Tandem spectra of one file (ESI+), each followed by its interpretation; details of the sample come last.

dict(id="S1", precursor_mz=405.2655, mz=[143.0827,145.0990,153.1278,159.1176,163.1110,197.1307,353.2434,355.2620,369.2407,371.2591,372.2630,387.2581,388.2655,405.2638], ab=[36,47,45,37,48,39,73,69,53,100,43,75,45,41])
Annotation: Best ion formula, uncertain: C24H37O5+. This scan alone may not settle the call. Eluted at 5.6 min.

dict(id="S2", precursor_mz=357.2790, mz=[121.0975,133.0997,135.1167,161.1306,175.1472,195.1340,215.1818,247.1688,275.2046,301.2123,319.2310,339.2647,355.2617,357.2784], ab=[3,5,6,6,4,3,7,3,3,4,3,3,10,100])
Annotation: The ion is C24H37O2+. Eluted at 5.6 min.

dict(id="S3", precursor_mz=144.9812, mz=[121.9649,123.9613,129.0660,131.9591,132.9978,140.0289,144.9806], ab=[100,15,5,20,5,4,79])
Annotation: Reads as inorganic or metal-containing ion. Estimated probability 0.80. Eluted at 5.8 min.

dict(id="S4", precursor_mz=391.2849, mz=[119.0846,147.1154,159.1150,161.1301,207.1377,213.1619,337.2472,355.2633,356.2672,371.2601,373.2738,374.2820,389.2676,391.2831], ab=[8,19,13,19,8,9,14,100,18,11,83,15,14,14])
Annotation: The ion is C24H39O4+. Eluted at 5.7 min.

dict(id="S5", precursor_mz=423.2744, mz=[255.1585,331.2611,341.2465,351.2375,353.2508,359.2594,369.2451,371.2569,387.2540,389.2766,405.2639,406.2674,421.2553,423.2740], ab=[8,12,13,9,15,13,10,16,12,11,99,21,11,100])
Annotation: The ion is C24H39O6+. Eluted at 5.6 min.

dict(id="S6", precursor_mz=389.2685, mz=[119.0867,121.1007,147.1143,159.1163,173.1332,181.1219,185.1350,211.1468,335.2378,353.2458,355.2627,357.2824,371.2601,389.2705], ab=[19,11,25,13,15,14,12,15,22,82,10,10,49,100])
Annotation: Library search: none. Formula: undetermined. Neutral losses: 2 H2O to 353.2458. By mass alone: 159.1163 C12H15+, 121.1007 C9H13+. Eluted at 5.6 min.

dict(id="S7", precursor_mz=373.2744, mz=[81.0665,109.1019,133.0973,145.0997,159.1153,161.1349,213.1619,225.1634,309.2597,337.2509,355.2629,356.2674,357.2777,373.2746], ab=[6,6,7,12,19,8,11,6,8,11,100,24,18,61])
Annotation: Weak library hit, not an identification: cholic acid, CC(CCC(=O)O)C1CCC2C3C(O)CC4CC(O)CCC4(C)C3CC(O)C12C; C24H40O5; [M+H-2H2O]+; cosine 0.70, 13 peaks. Formula candidates: C24H37O3+, score 0.95. If C24H37O3+: fragments: 355.2629 C24H35O2+, 337.2509 C24H33O+, 225.1634 C17H21+, 213.1619 C16H21+, 159.1153 C12H15+, 145.0997 C11H13+. Neutral losses: H2O to 355.2629, 2 H2O to 337.2509. Eluted at 5.8 min.

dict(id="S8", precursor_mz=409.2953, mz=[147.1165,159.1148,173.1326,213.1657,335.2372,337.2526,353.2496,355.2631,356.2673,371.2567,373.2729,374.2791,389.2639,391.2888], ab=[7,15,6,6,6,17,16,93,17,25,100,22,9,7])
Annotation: Likely Muricholic acid, CC(CCC(=O)O)C1CCC2C3C(O)C(O)C4CC(O)CCC4(C)C3CCC12C or a close isomer (C24H40O5, [M+H]+). Class: Steroids and steroid derivatives. Estimated probability 0.79. Eluted at 5.6 min.
Possible structures for C24H40O5 [M+H]+ (probability): Muricholic acid, CC(CCC(=O)O)C1CCC2C3C(O)C(O)C4CC(O)CCC4(C)C3CCC12C: 0.18 | 3alpha,11beta,12beta-Trihydroxy-5beta-cholan-24-oic Acid, CC(CCC(=O)O)C1CCC2C3CCC4CC(O)CCC4(C)C3C(O)C(O)C12C: 0.04 | 3beta,5alpha,6beta-Trihydroxycholan-24-oic Acid, CC(CCC(=O)O)C1CCC2C3CC(O)C4(O)CC(O)CCC4(C)C3CCC12C: 0.03 | not listed: 0.75
Peak formulas, by exact mass: 373.2729 C24H37O3+ (loss of 2 H2O) | 355.2631 C24H35O2+ (loss of 3 H2O) | 337.2526 C24H33O+ (loss of H8O4) | 173.1326 C13H17+ | 147.1165 C11H15+

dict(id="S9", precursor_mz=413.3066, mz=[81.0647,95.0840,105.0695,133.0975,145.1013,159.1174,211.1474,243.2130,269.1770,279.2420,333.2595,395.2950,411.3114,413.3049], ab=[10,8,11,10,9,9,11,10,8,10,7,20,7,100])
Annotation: The ion is C27H41O3+. This scan alone may not settle the call. Eluted at 5.8 min.

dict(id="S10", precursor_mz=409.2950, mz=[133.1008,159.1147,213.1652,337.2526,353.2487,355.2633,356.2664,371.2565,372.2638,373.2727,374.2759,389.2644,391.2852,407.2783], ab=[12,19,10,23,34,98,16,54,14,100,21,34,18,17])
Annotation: Likely Muricholic acid, CC(CCC(=O)O)C1CCC2C3C(O)C(O)C4CC(O)CCC4(C)C3CCC12C or a close isomer (C24H40O5, [M+H]+). Eluted at 5.6 min.

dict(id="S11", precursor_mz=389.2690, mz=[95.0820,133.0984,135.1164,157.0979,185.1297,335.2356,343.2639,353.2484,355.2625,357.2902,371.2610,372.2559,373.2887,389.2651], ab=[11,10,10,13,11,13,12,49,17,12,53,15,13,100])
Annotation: Likely formula C24H36O4 ([M+H]+, ion C24H37O4+). Eluted at 5.6 min.

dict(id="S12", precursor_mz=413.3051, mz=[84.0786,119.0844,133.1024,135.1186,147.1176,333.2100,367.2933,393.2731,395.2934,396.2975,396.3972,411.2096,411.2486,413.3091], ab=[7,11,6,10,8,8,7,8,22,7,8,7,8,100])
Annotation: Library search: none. Formula: undetermined. Neutral losses: H2O to 395.2934. By mass alone: 119.0844 C9H11+. Eluted at 5.8 min.

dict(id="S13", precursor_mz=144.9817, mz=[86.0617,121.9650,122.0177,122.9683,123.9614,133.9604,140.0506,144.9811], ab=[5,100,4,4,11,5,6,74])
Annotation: Reads as inorganic or metal-containing ion. Estimated probability 0.80. Eluted at 5.8 min.

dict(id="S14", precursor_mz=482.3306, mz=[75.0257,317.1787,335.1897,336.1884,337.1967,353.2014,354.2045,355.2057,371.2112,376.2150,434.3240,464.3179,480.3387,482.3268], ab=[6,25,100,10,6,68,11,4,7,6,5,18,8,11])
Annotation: Tentatively CSCCNC(=O)CCC(C)C1CCC2C3C(O)CC4CC(O)CCC4(C)C3CC(O)C12C or a related isomer (C27H47NO4S, [M+H]+). Class: Steroids and steroid derivatives. This scan alone may not settle the call. Estimated probability 0.52. Eluted at 5.6 min.
Possible structures for C27H47NO4S [M+H]+ (probability): CSCCNC(=O)CCC(C)C1CCC2C3C(O)CC4CC(O)CCC4(C)C3CC(O)C12C: 0.37 | CSCCNC(=O)CCC(C)C1CCC2C3C(O)C(O)C4CC(O)CCC4(C)C3CCC12C: 0.11 | not listed: 0.52
Peak formulas, by exact mass: 482.3268 precursor | 464.3179 C27H46NO3S+ (loss of H2O) | 434.3240 C26H44NO4+ (loss of CH4S) | 353.2014 C19H31NO3S+• | 335.1897 C19H29NO2S+• | 75.0257 C3H7S+

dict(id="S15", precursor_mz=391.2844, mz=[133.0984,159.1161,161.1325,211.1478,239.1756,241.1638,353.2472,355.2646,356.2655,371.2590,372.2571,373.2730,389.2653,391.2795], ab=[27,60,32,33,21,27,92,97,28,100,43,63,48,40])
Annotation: The ion is C24H39O4+. Eluted at 5.5 min.

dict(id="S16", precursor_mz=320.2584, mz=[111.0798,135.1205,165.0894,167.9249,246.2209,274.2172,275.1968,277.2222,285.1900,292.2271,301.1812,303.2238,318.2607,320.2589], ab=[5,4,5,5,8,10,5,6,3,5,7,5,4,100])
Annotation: Best ion formula, uncertain: C20H34NO2+. Eluted at 5.7 min.

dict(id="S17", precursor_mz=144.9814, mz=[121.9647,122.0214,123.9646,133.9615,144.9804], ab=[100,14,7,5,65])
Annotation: Best ion formula, uncertain: C2H7ClO3P+. Much of the strong signal is not assigned to this ion. Eluted at 5.7 min.

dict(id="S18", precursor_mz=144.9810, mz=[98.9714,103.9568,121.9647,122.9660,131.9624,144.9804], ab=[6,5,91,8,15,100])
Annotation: Reads as inorganic or metal-containing ion. Estimated probability 0.80. Eluted at 5.8 min.

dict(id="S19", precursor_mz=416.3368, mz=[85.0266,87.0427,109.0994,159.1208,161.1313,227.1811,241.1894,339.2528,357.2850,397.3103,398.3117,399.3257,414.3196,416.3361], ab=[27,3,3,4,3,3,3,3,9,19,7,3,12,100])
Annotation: Best ion formula, uncertain: C23H46NO5+. Eluted at 5.8 min.

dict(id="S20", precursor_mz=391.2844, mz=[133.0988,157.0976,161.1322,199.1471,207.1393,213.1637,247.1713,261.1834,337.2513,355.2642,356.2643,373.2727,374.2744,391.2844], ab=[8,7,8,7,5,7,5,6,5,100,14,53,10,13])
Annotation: The ion is C24H39O4+. Eluted at 5.7 min.

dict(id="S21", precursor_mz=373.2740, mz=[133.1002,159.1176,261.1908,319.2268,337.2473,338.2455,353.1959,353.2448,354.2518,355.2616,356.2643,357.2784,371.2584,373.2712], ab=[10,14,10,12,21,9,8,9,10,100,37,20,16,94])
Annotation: The ion is C24H37O3+. Possibly formed in the source. Eluted at 5.8 min.

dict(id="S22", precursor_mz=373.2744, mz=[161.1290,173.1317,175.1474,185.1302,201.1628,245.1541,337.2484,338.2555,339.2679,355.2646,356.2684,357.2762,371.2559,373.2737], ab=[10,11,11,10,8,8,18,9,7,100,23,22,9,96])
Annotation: The ion is C24H37O3+. Possibly formed in the source. Eluted at 5.8 min.

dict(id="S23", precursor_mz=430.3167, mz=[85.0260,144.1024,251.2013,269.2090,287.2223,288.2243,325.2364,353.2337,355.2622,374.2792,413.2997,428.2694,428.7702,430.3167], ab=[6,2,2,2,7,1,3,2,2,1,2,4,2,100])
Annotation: The ion is C23H44NO6+. This scan alone may not settle the call. Eluted at 5.7 min.

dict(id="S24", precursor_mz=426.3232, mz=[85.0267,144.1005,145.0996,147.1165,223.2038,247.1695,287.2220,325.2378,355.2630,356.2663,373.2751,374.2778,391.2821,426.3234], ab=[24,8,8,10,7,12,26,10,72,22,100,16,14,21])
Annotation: Best ion formula, uncertain: C24H44NO5+. Eluted at 5.7 min.

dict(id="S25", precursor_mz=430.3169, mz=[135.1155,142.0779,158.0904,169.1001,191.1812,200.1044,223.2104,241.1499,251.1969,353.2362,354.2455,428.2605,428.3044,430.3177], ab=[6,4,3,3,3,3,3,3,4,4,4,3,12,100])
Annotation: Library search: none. Formula: undetermined. By mass alone: 169.1001 C13H13+, 135.1155 C10H15+. Eluted at 5.6 min.

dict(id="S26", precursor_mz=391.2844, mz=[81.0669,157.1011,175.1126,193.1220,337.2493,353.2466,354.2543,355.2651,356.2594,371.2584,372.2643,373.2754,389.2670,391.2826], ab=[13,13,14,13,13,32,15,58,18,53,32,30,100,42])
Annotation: The ion is C24H39O4+. This scan alone may not settle the call. Eluted at 5.6 min.

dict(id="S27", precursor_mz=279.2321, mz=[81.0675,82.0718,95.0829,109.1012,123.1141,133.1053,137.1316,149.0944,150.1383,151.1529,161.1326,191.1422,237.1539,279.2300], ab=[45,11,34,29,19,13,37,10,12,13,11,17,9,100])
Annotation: The ion is C18H31O2+. Eluted at 5.5 min.

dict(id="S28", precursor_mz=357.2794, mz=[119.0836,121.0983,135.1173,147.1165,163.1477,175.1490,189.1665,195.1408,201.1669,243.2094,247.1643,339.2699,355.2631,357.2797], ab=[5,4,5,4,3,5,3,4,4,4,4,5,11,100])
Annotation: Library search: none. Formula: undetermined. By mass alone: 163.1477 C12H19+, 147.1165 C11H15+. Eluted at 5.6 min.

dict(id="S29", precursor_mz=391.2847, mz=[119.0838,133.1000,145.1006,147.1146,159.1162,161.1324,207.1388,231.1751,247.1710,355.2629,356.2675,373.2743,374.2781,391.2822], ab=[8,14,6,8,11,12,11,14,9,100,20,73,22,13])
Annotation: The ion is C24H39O4+. This scan alone may not settle the call. Eluted at 5.7 min.

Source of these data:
Species: Mus musculus
MS platform: maXis
Study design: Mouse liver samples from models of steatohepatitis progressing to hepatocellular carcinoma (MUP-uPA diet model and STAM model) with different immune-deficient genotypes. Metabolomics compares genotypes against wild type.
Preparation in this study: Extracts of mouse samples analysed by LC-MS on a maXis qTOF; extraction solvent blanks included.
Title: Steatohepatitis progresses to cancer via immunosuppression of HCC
Keywords: HCC, NAFLD, NASH
